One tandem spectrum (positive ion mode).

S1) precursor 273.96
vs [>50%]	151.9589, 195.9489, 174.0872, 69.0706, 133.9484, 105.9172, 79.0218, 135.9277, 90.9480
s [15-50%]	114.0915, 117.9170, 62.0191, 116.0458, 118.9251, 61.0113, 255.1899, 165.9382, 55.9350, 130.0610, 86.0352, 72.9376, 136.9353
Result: Likely inorganic or metal-containing ion. Retention 1.6 min.

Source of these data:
Organism or sample type: Euphorbiaceae
Mass spectrometer: Q-Exactive Plus
Preparation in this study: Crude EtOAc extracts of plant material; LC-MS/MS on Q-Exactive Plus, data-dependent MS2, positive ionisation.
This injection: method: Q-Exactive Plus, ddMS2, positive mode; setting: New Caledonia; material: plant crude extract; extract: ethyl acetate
Project: New Caledonian Euphorbiaceae part2
Repository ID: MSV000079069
